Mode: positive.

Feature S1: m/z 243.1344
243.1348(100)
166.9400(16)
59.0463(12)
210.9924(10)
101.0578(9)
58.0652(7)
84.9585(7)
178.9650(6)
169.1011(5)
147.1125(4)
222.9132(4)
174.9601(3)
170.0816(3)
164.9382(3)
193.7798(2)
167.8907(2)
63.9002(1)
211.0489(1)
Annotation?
Composition C14H20NaO2+; not identified further. This ion alone may not settle the call. tR 885 s.

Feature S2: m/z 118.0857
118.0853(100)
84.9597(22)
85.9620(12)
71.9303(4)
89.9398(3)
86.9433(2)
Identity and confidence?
Tentative composition C5H12NO2+. tR 873 s.

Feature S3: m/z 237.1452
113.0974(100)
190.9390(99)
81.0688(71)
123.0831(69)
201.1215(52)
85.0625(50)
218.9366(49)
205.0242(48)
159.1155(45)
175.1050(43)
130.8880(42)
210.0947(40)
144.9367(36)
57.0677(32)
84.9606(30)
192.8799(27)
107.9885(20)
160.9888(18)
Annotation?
Unknown. tR 883 s.

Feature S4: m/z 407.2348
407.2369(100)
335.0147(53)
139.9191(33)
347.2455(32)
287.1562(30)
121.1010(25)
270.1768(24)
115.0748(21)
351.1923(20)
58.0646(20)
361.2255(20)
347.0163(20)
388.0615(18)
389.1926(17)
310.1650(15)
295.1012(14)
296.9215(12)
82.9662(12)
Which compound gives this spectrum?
Not annotated. tR 881 s.

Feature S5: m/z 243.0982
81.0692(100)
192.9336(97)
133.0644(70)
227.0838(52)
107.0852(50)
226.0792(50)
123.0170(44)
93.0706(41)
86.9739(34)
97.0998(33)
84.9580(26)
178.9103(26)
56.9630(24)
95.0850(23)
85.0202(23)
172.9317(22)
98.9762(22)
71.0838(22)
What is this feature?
Not annotated. tR 871 s.

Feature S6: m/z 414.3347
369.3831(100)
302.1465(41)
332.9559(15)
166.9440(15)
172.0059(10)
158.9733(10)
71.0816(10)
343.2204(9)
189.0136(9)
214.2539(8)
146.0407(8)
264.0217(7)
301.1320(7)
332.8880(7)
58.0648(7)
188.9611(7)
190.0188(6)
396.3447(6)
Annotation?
Tentative composition C27H44NO2+. A better scan would help confirm this. Some main peaks are unassigned, so the spectrum may be mixed. tR 857 s.

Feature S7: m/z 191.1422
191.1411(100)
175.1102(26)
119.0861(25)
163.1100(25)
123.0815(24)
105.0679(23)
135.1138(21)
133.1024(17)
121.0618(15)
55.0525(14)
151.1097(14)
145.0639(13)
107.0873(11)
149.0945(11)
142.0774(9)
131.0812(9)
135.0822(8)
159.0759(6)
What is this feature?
Tentative composition C13H19O+. tR 872 s.

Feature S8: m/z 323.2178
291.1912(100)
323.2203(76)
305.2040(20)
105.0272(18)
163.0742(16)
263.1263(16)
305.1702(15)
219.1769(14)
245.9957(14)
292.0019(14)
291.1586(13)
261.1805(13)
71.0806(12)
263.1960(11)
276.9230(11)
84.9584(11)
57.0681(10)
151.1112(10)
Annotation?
Losses from the precursor: CH4O to 291.1912, C2H4O2 to 263.1960. Formula candidates: C14H31N2O6+ (score 0.17, explains 37%). tR 895 s.

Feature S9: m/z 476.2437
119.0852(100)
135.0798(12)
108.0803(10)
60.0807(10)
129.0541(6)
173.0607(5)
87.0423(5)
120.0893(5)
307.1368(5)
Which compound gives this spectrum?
Not annotated. tR 866 s.

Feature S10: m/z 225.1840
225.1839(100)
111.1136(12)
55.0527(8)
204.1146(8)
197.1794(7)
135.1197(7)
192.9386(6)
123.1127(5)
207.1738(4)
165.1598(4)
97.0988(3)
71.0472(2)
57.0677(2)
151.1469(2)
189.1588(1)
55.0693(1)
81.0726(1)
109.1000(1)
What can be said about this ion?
Tentative composition C14H25O2+. tR 894 s.

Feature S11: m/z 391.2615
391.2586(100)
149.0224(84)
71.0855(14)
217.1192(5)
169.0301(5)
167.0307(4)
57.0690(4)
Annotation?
Formula candidates: C19H39N2O4S+ (score 0.31, explains 73%). tR 871 s.

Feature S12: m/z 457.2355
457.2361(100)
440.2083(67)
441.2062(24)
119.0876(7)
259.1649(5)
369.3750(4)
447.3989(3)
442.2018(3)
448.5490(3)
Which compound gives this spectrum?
Losses from the precursor: NH3 to 440.2083. Formula candidates: C22H37N2O6S+ (score 0.47, explains 46%); C18H37N2O11+ (score 0.41, explains 39%). tR 868 s.

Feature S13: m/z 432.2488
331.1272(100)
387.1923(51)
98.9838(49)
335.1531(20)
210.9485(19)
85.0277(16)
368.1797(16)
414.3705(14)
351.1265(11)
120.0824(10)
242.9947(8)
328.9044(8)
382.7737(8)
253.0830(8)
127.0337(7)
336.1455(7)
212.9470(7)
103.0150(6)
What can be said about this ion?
Losses from the precursor: C2H7N to 387.1923. tR 889 s.

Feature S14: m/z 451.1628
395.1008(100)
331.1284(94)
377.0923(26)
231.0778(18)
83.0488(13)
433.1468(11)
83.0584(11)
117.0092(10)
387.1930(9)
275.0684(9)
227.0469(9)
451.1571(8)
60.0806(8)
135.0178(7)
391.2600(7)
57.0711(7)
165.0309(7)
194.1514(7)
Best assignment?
Losses from the precursor: C4H8 to 395.1008. tR 889 s.

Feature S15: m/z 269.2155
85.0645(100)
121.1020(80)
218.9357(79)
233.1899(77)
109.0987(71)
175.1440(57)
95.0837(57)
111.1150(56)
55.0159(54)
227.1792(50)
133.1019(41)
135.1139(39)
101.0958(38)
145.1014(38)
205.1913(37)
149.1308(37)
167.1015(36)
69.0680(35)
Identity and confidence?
Not annotated. tR 886 s.

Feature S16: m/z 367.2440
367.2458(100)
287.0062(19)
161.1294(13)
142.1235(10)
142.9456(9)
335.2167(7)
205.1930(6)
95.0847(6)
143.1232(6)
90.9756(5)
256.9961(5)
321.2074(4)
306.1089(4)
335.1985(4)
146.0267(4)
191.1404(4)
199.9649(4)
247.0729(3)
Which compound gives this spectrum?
Losses from the precursor: CH4O to 335.2167, C6H10O5 to 205.1930. tR 895 s.

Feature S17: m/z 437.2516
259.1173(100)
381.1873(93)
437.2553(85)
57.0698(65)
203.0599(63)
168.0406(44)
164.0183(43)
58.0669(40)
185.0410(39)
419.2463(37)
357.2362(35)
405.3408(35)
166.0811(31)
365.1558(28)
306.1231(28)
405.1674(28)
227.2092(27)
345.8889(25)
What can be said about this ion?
Losses from the precursor: C4H8 to 381.1873. tR 885 s.

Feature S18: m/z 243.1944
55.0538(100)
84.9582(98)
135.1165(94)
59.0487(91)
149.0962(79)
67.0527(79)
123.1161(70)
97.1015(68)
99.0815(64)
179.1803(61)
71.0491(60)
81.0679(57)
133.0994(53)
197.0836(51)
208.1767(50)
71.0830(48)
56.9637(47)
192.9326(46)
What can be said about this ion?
Tentative composition C14H27O3+. Some main peaks are unassigned, so the spectrum may be mixed. tR 895 s.

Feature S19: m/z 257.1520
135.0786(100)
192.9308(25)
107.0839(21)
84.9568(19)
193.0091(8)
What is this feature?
Tentative composition C17H21O2+. Some main peaks are unassigned, so the spectrum may be mixed. tR 877 s.

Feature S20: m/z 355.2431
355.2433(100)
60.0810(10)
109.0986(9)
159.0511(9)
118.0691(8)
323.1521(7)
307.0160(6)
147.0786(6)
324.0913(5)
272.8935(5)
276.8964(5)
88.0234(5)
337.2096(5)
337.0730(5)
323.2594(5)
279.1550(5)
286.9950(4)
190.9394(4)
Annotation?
No annotation. tR 874 s.

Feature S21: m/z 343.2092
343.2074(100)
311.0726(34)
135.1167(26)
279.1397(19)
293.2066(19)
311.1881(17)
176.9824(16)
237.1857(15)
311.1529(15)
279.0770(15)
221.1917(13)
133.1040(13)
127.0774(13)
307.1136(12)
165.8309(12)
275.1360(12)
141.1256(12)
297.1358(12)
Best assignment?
No confident match or formula. tR 891 s.

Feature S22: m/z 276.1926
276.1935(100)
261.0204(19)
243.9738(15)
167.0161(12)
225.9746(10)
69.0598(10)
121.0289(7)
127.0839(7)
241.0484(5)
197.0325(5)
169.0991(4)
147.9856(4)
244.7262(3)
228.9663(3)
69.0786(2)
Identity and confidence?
Composition C15H27NNaO2+; not identified further. This ion alone may not settle the call. tR 872 s.

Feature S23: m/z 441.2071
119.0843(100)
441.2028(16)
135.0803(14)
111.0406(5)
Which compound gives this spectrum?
Not annotated. tR 865 s.

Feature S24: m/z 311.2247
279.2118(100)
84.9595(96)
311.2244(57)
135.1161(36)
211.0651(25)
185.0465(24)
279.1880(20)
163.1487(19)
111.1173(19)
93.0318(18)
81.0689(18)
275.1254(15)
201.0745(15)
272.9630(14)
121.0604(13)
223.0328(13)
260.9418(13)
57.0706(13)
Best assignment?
No annotation. tR 892 s.

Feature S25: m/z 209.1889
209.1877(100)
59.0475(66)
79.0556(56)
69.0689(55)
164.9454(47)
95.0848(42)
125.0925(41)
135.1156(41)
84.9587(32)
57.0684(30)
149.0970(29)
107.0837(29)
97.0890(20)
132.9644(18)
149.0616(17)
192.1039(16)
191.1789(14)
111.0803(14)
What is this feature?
Composition C14H25O+; not identified further. tR 884 s.

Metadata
Source: Mus musculus
Mass spectrometer: 6545 Q-TOF LC/MS
Study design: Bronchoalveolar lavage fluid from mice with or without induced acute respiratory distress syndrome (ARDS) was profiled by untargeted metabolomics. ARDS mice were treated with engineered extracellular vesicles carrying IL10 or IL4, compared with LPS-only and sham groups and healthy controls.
Material: bronchoalveolar lavage fluid
Treatment: untreated
Health: healthy
Latitude and longitude as deposited: 40.00 N, 83.02 W
Extract: chloroform-methanol-water (1:3:1)
Data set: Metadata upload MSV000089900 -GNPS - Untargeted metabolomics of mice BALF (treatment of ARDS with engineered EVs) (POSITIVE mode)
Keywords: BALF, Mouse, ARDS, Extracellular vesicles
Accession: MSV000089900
